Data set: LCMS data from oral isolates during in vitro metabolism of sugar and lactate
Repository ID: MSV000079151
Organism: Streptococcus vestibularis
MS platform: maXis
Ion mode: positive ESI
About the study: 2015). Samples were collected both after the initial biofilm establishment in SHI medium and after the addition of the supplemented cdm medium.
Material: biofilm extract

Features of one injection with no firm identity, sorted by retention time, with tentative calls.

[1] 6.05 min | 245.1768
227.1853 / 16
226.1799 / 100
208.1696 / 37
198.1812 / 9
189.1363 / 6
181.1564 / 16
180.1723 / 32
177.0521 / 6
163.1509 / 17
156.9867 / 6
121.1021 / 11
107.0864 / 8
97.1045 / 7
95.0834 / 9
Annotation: Tentative composition C13H25O4+. Some main peaks are unassigned, so the spectrum may be mixed.

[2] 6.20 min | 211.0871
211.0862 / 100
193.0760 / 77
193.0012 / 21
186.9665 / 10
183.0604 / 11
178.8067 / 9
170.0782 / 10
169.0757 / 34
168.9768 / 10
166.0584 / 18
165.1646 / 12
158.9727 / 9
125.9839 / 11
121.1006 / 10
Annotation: Ion C13H11N2O+, likely [M+H]+ of C13H10N2O; structure open.

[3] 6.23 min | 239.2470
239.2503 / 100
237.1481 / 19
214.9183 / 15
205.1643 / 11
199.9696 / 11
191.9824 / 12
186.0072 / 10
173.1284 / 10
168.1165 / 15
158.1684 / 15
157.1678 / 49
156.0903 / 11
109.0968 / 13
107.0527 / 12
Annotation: The ion is C15H31N2+. A better scan would help confirm this.

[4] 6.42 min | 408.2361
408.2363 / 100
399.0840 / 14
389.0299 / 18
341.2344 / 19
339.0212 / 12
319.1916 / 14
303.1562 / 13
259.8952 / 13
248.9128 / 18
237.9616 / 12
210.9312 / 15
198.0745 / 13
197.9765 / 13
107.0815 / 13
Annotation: The ion is C20H35NNaO6+. This ion alone may not settle the call.

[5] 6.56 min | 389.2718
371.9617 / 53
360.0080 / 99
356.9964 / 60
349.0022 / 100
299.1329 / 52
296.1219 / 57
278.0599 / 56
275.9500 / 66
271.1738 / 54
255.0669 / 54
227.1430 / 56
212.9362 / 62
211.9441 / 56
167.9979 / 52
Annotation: Tentative composition C24H37O4+. A better scan would help confirm this. Some main peaks are unassigned, so the spectrum may be mixed.

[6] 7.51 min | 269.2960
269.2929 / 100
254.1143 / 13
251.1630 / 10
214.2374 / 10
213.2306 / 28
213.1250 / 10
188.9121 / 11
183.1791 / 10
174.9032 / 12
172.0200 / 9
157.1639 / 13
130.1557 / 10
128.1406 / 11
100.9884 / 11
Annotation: Precursor loses C4H8 to 213.2306.

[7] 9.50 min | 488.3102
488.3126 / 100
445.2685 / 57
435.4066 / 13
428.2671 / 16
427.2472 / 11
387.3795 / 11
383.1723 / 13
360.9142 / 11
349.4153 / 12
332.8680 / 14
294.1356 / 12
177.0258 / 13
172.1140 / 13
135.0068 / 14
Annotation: Tentative composition C23H48NNaO6P+. A better scan would help confirm this.

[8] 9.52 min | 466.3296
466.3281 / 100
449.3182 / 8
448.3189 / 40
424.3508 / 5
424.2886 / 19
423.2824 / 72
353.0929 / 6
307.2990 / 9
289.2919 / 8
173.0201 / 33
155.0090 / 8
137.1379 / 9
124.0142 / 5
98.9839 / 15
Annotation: Ion C23H49NO6P+, likely [M+H]+ of C23H48NO6P; structure open. Class: Glycerophospholipids. Estimated probability 0.94.
Annotated peaks: 466.3281: precursor; 448.3189: C23H47NO5P+ loss of H2O; 423.2824: C21H44O6P+ loss of C2H5N; 307.2990: C21H39O+; 173.0201: C3H10O6P+; 155.0090: C3H8O5P+; 124.0142: C2H7NO3P+; 98.9839: H4O4P+

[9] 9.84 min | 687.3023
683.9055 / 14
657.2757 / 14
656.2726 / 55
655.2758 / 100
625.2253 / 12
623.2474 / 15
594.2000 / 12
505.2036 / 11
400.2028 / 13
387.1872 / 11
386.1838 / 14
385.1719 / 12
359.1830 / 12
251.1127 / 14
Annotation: Precursor loses CH4O to 655.2758.

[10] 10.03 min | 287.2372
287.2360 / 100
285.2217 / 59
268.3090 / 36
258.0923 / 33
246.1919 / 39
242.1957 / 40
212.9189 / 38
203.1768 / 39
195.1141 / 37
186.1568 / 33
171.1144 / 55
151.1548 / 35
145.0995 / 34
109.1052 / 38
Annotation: Tentative composition C20H31O+. Some main peaks are unassigned, so the spectrum may be mixed.

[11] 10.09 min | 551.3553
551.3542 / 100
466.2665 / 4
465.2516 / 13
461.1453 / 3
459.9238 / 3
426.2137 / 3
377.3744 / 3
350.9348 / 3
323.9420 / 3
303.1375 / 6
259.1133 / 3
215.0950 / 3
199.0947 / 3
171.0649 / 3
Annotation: Not annotated.

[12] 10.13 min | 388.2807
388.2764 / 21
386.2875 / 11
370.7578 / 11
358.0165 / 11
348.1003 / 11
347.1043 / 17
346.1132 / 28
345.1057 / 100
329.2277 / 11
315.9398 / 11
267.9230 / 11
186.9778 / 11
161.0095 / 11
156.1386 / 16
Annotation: Tentative composition C22H39NNaO3+. This ion alone may not settle the call. Some main peaks are unassigned, so the spectrum may be mixed.

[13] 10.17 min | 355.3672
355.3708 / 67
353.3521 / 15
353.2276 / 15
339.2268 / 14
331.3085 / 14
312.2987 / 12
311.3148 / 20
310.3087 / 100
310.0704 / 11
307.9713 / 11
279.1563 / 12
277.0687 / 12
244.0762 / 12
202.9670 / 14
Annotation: Tentative composition C22H47N2O+. A better scan would help confirm this.

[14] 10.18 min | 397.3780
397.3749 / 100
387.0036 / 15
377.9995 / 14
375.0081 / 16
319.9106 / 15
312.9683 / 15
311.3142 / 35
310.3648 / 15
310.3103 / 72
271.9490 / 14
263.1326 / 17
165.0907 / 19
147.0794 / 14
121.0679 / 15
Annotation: Tentative composition C24H49N2O2+. A better scan would help confirm this. Some main peaks are unassigned, so the spectrum may be mixed.

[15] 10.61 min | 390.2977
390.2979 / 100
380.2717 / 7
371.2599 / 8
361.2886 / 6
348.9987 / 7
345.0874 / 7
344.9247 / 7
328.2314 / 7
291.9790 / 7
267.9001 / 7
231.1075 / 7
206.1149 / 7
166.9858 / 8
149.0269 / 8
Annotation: Tentative composition C22H41NNaO3+. This ion alone may not settle the call.

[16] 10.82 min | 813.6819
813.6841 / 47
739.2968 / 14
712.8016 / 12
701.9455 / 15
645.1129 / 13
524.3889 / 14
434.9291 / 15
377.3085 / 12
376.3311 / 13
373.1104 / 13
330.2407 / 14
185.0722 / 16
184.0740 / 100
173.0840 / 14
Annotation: The ion is C47H94N2O6P+. A better scan would help confirm this.

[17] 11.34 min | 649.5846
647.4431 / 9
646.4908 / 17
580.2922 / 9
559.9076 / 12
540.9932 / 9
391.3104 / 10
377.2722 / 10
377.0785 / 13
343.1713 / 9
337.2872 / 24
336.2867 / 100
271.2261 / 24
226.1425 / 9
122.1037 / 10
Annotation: Tentative composition C38H78N2NaO4+. This ion alone may not settle the call. Estimated probability 0.69.
Annotated peaks: 271.2261: C16H31O3+

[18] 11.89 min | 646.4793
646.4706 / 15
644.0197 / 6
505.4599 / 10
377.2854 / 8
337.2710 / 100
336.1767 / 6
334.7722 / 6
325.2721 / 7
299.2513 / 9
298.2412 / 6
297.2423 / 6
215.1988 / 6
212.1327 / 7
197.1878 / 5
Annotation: Tentative composition C35H69NO7P+. Estimated probability 0.58.
Annotated peaks: 505.4599: C33H61O3+; 337.2710: C21H37O3+; 325.2721: C20H37O3+; 297.2423: C18H33O3+; 215.1988: C13H27O2+; 197.1878: C13H25O+

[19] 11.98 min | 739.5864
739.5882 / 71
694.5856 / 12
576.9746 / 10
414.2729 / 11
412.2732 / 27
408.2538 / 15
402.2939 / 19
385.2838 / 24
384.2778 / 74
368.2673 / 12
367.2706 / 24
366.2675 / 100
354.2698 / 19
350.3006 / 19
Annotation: Candidate ion formulas, none certain: C42H79N2O8+ 0.09.

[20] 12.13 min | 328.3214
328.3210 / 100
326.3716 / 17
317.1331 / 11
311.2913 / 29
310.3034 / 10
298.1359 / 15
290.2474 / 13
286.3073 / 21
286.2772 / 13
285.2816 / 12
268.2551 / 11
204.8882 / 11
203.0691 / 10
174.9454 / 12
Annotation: Tentative composition C20H42NO2+.

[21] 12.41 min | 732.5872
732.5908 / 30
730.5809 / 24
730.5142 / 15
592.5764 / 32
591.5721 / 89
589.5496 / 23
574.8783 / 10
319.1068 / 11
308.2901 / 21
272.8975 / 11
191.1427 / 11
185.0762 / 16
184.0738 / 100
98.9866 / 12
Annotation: Tentative composition C41H83NO7P+. A better scan would help confirm this. Estimated probability 0.67.
Annotated peaks: 732.5908: precursor; 591.5721: C39H75O3+; 191.1427: C13H19O+

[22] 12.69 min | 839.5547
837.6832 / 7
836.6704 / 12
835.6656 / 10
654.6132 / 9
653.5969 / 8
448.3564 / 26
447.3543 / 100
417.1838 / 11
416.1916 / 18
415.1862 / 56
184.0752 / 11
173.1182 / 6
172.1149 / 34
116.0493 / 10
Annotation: Tentative composition C48H81NaO8P+. This ion alone may not settle the call. Estimated probability 0.54.

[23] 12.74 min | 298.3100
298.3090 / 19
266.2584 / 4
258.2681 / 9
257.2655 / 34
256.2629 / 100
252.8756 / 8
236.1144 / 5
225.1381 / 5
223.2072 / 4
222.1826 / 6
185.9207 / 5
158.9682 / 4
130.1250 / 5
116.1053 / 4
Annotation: Ion C19H40NO+, likely [M+H]+ of C19H39NO; structure open. A better scan would help confirm this. Estimated probability 0.82.
Possible structures for C19H39NO [M+H]+ (probability): Hexadecanoic acid propylamide, CCCCCCCCCCCCCCCC(=O)NCCC: 0.37; something else: 0.63
Annotated peaks: 298.3090: precursor; 256.2629: C16H34NO+ loss of C3H6; 116.1053: C6H14NO+

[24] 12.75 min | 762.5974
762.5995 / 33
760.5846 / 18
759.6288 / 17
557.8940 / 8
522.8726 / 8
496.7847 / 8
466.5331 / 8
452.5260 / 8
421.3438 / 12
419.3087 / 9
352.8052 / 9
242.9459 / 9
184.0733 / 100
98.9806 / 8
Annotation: Ion C42H85NO8P+, likely [M+H]+ of C42H84NO8P; structure open. A better scan would help confirm this. Estimated probability 0.71.
Annotated peaks: 762.5995: precursor; 466.5331: C32H68N+; 421.3438: C23H50O4P+

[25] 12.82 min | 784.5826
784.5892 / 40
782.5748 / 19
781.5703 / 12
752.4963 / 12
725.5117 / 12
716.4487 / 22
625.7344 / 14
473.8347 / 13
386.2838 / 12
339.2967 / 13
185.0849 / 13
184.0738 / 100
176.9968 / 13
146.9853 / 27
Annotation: Ion C44H83NO8P+, likely [M+H]+ of C44H82NO8P; structure open. Class: Glycerophospholipids. A better scan would help confirm this. Estimated probability 0.83.
Annotated peaks: 784.5892: precursor; 725.5117: C41H74O8P+ loss of C3H9N; 146.9853: C4H4O4P+

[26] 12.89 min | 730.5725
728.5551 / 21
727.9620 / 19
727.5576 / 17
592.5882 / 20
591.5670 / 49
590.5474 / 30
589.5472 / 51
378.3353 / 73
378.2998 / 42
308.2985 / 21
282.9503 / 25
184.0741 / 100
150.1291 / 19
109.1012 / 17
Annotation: Tentative composition C41H81NO7P+. A better scan would help confirm this. Estimated probability 0.87.
Annotated peaks: 378.3353: C24H44NO2+; 378.2998: C23H40NO3+; 150.1291: C10H16N+; 109.1012: C8H13+

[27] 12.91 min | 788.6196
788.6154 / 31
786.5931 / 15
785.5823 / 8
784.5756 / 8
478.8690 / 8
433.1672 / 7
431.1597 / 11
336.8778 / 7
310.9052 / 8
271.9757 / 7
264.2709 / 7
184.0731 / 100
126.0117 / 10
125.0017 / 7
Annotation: Ion C44H87NO8P+, likely [M+H]+ of C44H86NO8P; structure open. Class: Glycerophospholipids. Estimated probability 0.81.
Annotated peaks: 788.6154: precursor; 264.2709: C18H34N+

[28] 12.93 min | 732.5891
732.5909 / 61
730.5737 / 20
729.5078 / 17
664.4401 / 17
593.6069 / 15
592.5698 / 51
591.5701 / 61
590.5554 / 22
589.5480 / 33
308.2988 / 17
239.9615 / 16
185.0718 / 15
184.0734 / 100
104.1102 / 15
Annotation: Tentative composition C41H83NO7P+. A better scan would help confirm this. Estimated probability 0.84.
Annotated peaks: 732.5909: precursor; 591.5701: C39H75O3+

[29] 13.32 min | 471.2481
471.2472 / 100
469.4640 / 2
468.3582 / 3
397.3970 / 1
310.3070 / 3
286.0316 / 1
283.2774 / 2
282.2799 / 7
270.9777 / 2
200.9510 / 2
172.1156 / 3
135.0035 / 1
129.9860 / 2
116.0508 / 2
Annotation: Tentative composition C25H40N2NaOS2+. This ion alone may not settle the call.
